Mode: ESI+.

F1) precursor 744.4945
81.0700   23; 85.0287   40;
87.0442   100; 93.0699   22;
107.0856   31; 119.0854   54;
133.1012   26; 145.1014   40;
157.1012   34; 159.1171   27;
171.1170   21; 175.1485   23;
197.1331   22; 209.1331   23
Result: Formula candidates: C45H66N3O6+ 0.08. Low-mass fragments fit 171.1170 C13H15+, 159.1171 C12H15+, 157.1012 C12H13+, 145.1014 C11H13+, 133.1012 C10H13+, 119.0854 C9H11+, 107.0856 C8H11+, 93.0699 C7H9+, 87.0442 C4H7O2+, 85.0287 C4H5O2+, 81.0700 C6H9+. Eluted at 7.5 min.

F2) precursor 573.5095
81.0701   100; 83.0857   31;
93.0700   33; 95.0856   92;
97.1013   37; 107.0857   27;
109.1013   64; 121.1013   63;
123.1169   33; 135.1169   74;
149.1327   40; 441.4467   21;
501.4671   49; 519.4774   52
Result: Best ion formula, uncertain: C34H69O6+. Estimated probability 0.66. Eluted at 7.1 min.
Annotated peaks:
m/z 81.0701 C6H9+
m/z 83.0857 C6H11+
m/z 93.0700 C7H9+
m/z 95.0856 C7H11+
m/z 97.1013 C7H13+
m/z 107.0857 C8H11+
m/z 109.1013 C8H13+
m/z 121.1013 C9H13+
m/z 123.1169 C9H15+
m/z 135.1169 C10H15+
m/z 149.1327 C11H17+
m/z 441.4467 C32H57+
m/z 501.4671 C34H61O2+ (loss of H8O4)
m/z 519.4774 C34H63O3+ (loss of 3 H2O)

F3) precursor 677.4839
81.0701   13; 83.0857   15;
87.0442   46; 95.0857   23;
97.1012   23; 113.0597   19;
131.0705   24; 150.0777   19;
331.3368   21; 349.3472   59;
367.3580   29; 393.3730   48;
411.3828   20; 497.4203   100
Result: Best ion formula, uncertain: C36H69O11+. Estimated probability 0.58. Eluted at 7.2 min.
Annotated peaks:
m/z 81.0701 C6H9+
m/z 83.0857 C6H11+
m/z 87.0442 C4H7O2+
m/z 95.0857 C7H11+
m/z 97.1012 C7H13+
m/z 113.0597 C6H9O2+
m/z 131.0705 C6H11O3+
m/z 331.3368 C24H43+
m/z 349.3472 C24H45O+
m/z 367.3580 C24H47O2+
m/z 393.3730 C26H49O2+
m/z 411.3828 C26H51O3+
m/z 497.4203 C30H57O5+

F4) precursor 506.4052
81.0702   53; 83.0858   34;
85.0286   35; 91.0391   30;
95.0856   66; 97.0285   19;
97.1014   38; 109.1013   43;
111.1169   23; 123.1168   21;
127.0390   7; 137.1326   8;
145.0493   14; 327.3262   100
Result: Best ion formula, uncertain: C27H56NO7+. Estimated probability 0.74. Eluted at 7.3 min.
Annotated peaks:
m/z 81.0702 C6H9+
m/z 83.0858 C6H11+
m/z 85.0286 C4H5O2+
m/z 91.0391 C3H7O3+
m/z 95.0856 C7H11+
m/z 97.0285 C5H5O2+
m/z 97.1014 C7H13+
m/z 109.1013 C8H13+
m/z 111.1169 C8H15+
m/z 123.1168 C9H15+
m/z 127.0390 C6H7O3+
m/z 137.1326 C10H17+
m/z 145.0493 C6H9O4+
m/z 327.3262 C21H43O2+

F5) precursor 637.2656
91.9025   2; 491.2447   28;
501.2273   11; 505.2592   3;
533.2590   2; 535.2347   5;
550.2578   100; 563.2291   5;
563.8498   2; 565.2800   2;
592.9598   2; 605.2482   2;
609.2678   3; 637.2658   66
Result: Formula candidates: C35H41O11+ 0.69. The first would be C35H40O11 as [M+H]+. Assuming C35H41O11+: fragment formulas: 563.2291 C32H35O9+, 535.2347 C31H35O8+, 501.2273 C31H33O6+, 491.2447 C30H35O6+. Eluted at 7.5 min.

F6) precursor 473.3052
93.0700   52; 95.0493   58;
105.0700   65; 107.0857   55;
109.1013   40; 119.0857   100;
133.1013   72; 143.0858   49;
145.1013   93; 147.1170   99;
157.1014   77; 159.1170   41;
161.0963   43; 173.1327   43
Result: Formula candidates: C32H41O3+ 0.85. The first would be C32H40O3 as [M+H]+. Assuming C32H41O3+: fragment formulas: 173.1327 C13H17+, 161.0963 C11H13O+, 159.1170 C12H15+, 157.1014 C12H13+, 147.1170 C11H15+, 145.1013 C11H13+, 143.0858 C11H11+, 133.1013 C10H13+, 119.0857 C9H11+, 109.1013 C8H13+, 107.0857 C8H11+, 105.0700 C8H9+, 95.0493 C6H7O+, 93.0700 C7H9+. Eluted at 7.1 min.

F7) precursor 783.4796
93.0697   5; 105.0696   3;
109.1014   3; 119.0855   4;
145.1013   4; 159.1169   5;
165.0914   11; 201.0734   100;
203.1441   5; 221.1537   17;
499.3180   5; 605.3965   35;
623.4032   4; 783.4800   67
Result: Ion C47H68NaO8+, likely [M+Na]+ of C47H68O8; structure open. Estimated probability 0.80. Eluted at 7.2 min.
Annotated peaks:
m/z 93.0697 C7H9+
m/z 119.0855 C9H11+
m/z 145.1013 C11H13+
m/z 159.1169 C12H15+
m/z 165.0914 C10H13O2+
m/z 201.0734 C7H14NaO5+
m/z 203.1441 C14H19O+
m/z 221.1537 C14H21O2+
m/z 499.3180 C32H44NaO3+
m/z 605.3965 C40H54NaO3+
m/z 783.4800 C47H68NaO8+ (precursor)

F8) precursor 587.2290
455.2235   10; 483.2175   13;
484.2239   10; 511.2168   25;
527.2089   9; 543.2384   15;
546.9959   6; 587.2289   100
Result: Ion C35H31N4O5+, likely [M+H]+ of C35H30N4O5; structure open. Eluted at 7.7 min.

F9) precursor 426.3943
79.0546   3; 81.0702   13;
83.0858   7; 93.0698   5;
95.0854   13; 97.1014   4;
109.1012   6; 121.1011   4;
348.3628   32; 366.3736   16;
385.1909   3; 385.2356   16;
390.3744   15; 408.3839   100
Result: Tentatively the lipid Cer 26:1;O2 (C26H51NO3, [M+H]+). Estimated probability 0.51. Eluted at 8.1 min.
Annotated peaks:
m/z 81.0702 C6H9+
m/z 83.0858 C6H11+
m/z 93.0698 C7H9+
m/z 95.0854 C7H11+
m/z 109.1012 C8H13+
m/z 121.1011 C9H13+
m/z 348.3628 C24H46N+ (loss of C2H6O3)
m/z 366.3736 C24H48NO+ (loss of C2H4O2)
m/z 390.3744 C26H48NO+ (loss of 2 H2O)
m/z 408.3839 C26H50NO2+ (loss of H2O)

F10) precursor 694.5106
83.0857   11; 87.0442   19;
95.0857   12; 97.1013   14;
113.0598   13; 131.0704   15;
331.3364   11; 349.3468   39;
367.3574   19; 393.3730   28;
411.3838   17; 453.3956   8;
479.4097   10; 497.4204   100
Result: Formula candidates: C36H72NO11+ 0.65. The first would be C36H68O11 as [M+NH4]+. Assuming C36H72NO11+: main product ions: 497.4204 C30H57O5+, 453.3956 C28H53O4+, 411.3838 C26H51O3+, 393.3730 C26H49O2+, 367.3574 C24H47O2+, 349.3468 C24H45O+, 331.3364 C24H43+, 131.0704 C6H11O3+, 113.0598 C6H9O2+, 97.1013 C7H13+, 95.0857 C7H11+, 87.0442 C4H7O2+, 83.0857 C6H11+. Eluted at 7.2 min.

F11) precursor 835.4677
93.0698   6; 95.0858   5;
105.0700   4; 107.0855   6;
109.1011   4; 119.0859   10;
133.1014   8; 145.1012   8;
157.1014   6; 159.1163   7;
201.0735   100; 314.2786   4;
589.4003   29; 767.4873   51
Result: Low-mass fragments fit 159.1163 C12H15+, 157.1014 C12H13+, 145.1012 C11H13+, 133.1014 C10H13+, 119.0859 C9H11+, 107.0855 C8H11+, 95.0858 C7H11+, 93.0698 C7H9+. Eluted at 7.5 min.

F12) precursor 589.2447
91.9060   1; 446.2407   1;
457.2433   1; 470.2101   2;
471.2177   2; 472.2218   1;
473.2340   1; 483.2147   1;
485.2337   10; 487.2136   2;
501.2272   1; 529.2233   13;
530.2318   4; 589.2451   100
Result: Best ion formula, uncertain: C35H33N4O5+. Estimated probability 0.54. Eluted at 7.4 min.
Candidates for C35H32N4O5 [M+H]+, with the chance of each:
C=CC1=C(C)c2cc3[nH]c(c(C=CC(=O)O)c3C)c3c4nc(cc5[nH]c(cc1n2)c(C)c5CC)C(C)=C4C(=O)C3C(=O)OC (0.27)
something else (0.73)
Annotated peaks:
m/z 483.2147 C29H29N3O4+•
m/z 487.2136 C31H27N4O2+
m/z 501.2272 C32H29N4O2+ (loss of C3H4O3)
m/z 529.2233 C33H29N4O3+ (loss of C2H4O2)
m/z 589.2451 C35H33N4O5+ (precursor)

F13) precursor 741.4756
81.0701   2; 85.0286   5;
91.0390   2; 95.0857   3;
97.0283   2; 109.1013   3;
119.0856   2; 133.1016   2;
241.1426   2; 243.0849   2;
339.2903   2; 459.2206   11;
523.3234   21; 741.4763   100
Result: Best ion formula, uncertain: C40H69O12+. This scan alone may not settle the call. Eluted at 7.8 min.

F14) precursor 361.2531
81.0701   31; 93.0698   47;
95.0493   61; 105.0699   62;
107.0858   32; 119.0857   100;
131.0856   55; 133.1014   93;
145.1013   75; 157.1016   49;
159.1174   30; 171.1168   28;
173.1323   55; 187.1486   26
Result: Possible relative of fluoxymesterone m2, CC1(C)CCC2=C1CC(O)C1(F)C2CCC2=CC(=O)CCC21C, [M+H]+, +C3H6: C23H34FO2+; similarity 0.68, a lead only. Formula candidates: C26H33O+ 0.90. Assuming C26H33O+: fragment formulas: 187.1486 C14H19+, 173.1323 C13H17+, 171.1168 C13H15+, 159.1174 C12H15+, 157.1016 C12H13+, 145.1013 C11H13+, 133.1014 C10H13+, 131.0856 C10H11+, 119.0857 C9H11+, 107.0858 C8H11+, 105.0699 C8H9+, 95.0493 C6H7O+, 93.0698 C7H9+, 81.0701 C6H9+. Eluted at 7.5 min.

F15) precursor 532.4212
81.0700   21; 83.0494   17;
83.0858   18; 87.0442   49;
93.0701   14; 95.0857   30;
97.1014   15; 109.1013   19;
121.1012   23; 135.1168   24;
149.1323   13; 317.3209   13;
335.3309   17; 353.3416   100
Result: Best ion formula, uncertain: C29H58NO7+. Estimated probability 0.84. Eluted at 8.1 min.
Annotated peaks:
m/z 81.0700 C6H9+
m/z 83.0494 C5H7O+
m/z 83.0858 C6H11+
m/z 87.0442 C4H7O2+
m/z 93.0701 C7H9+
m/z 95.0857 C7H11+
m/z 97.1014 C7H13+
m/z 109.1013 C8H13+
m/z 121.1012 C9H13+
m/z 135.1168 C10H15+
m/z 149.1323 C11H17+
m/z 335.3309 C23H43O+
m/z 353.3416 C23H45O2+

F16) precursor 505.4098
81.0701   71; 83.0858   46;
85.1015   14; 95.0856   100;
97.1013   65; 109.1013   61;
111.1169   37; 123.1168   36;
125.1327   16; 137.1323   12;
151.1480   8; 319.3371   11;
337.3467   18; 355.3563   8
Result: Formula candidates: C28H57O7+ 0.78. The first would be C28H56O7 as [M+H]+. Assuming C28H57O7+: main product ions: 355.3563 C23H47O2+, 337.3467 C23H45O+, 151.1480 C11H19+, 137.1323 C10H17+, 125.1327 C9H17+, 123.1168 C9H15+, 111.1169 C8H15+, 109.1013 C8H13+, 97.1013 C7H13+, 95.0856 C7H11+, 85.1015 C6H13+, 83.0858 C6H11+, 81.0701 C6H9+. Eluted at 7.3 min.

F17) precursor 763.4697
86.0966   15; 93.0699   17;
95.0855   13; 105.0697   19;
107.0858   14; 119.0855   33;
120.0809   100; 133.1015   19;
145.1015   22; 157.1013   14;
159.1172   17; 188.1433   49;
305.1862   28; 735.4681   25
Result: Low-mass fragments fit 159.1172 C12H15+, 157.1013 C12H13+, 145.1015 C11H13+, 133.1015 C10H13+, 120.0809 C8H10N+, 119.0855 C9H11+, 107.0858 C8H11+, 105.0697 C8H9+, 95.0855 C7H11+, 93.0699 C7H9+, 86.0966 C5H12N+. Eluted at 7.5 min.

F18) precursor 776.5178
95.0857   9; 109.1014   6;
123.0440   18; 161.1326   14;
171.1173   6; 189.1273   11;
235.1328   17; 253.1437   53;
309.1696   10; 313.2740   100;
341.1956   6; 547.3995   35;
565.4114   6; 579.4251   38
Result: Low-mass fragments fit 171.1173 C13H15+, 161.1326 C12H17+, 123.0440 C7H7O2+, 109.1014 C8H13+, 95.0857 C7H11+. Eluted at 7.5 min.

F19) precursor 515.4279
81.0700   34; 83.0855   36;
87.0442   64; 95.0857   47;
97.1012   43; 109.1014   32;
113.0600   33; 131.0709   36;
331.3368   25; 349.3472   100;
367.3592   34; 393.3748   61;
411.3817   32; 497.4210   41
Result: Low-mass fragments fit 131.0709 C6H11O3+, 113.0600 C6H9O2+, 109.1014 C8H13+, 97.1012 C7H13+, 95.0857 C7H11+, 87.0442 C4H7O2+, 83.0855 C6H11+, 81.0700 C6H9+. Eluted at 7.2 min.

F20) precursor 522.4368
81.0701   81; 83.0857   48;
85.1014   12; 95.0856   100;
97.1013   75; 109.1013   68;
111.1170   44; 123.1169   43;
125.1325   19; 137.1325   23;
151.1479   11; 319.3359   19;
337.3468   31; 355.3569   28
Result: Formula candidates: C28H60NO7+ 0.59. The first would be C28H56O7 as [M+NH4]+. Assuming C28H60NO7+: fragments: 355.3569 C23H47O2+, 151.1479 C11H19+, 137.1325 C10H17+, 125.1325 C9H17+, 123.1169 C9H15+, 111.1170 C8H15+, 109.1013 C8H13+, 97.1013 C7H13+, 95.0856 C7H11+, 85.1014 C6H13+, 83.0857 C6H11+, 81.0701 C6H9+. Eluted at 7.3 min.

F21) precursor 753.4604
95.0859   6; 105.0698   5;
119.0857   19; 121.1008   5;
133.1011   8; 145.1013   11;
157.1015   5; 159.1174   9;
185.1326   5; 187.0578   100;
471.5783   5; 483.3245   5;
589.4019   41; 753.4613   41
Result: Low-mass fragments fit 159.1174 C12H15+, 145.1013 C11H13+, 133.1011 C10H13+, 121.1008 C9H13+, 119.0857 C9H11+, 105.0698 C8H9+, 95.0859 C7H11+. Eluted at 7.8 min.

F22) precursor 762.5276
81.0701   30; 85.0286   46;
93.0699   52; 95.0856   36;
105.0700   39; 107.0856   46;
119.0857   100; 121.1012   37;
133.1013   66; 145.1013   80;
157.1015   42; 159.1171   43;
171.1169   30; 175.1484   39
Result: Ion C47H72NO7+, likely [M+NH4]+ of C47H68O7; structure open. This ion alone may not settle the call. Estimated probability 0.76. Eluted at 7.5 min.
Annotated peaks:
m/z 81.0701 C6H9+
m/z 85.0286 C4H5O2+
m/z 93.0699 C7H9+
m/z 95.0856 C7H11+
m/z 105.0700 C8H9+
m/z 107.0856 C8H11+
m/z 119.0857 C9H11+
m/z 121.1012 C9H13+
m/z 133.1013 C10H13+
m/z 145.1013 C11H13+
m/z 157.1015 C12H13+
m/z 159.1171 C12H15+
m/z 171.1169 C13H15+
m/z 175.1484 C13H19+

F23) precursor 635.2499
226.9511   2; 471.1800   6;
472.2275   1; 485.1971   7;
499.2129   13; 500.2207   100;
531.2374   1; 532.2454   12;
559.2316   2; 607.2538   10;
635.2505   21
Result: Formula candidates: C35H39O11+ 0.67. The first would be C35H38O11 as [M+H]+. Assuming C35H39O11+: fragments: 607.2538 C34H39O10+, 499.2129 C31H31O6+, 485.1971 C30H29O6+, 471.1800 C29H27O6+. Eluted at 7.8 min.

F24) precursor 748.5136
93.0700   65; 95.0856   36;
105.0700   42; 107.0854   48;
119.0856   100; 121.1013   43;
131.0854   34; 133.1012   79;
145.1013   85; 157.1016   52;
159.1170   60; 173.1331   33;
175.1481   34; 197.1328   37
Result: Best ion formula, uncertain: C46H70NO7+. This ion alone may not settle the call. Estimated probability 0.70. Eluted at 7.4 min.
Annotated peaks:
m/z 93.0700 C7H9+
m/z 95.0856 C7H11+
m/z 105.0700 C8H9+
m/z 107.0854 C8H11+
m/z 119.0856 C9H11+
m/z 121.1013 C9H13+
m/z 131.0854 C10H11+
m/z 133.1012 C10H13+
m/z 145.1013 C11H13+
m/z 157.1016 C12H13+
m/z 159.1170 C12H15+
m/z 173.1331 C13H17+
m/z 175.1481 C13H19+
m/z 197.1328 C15H17+

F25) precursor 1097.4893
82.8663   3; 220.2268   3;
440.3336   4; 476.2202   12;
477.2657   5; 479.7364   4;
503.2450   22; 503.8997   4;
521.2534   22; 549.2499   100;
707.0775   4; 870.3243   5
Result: Best ion formula, uncertain: C66H65N8O8+. This ion alone may not settle the call. Much of the strong signal is not assigned to this ion. Eluted at 7.7 min.

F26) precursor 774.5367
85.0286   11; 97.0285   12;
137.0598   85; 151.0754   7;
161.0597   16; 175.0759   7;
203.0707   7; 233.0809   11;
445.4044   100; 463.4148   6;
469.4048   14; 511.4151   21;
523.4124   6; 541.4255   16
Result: Low-mass fragments fit 97.0285 C5H5O2+, 85.0286 C4H5O2+. Eluted at 7.6 min.

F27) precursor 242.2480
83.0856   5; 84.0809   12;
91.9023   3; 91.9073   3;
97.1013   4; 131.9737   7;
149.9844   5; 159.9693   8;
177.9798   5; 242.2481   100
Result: Ion C15H32NO+, likely [M+H]+ of C15H31NO; structure open. Eluted at 7.3 min.

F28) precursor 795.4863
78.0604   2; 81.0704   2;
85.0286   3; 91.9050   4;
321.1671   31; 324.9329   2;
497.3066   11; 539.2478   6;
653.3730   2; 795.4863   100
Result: Low-mass fragments fit 85.0286 C4H5O2+, 81.0704 C6H9+. Eluted at 7.9 min.

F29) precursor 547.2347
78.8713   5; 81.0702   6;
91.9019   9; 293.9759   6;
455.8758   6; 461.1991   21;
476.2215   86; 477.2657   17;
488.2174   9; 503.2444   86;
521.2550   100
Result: Losses from the precursor: CO2 to 503.2444. Low-mass fragments fit 81.0702 C6H9+. Eluted at 7.8 min.

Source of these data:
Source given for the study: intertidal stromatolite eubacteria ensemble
MS platform: Q Exactive
Preparation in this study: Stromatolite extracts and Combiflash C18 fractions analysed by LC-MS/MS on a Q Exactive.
Setting: intertidal pool
Data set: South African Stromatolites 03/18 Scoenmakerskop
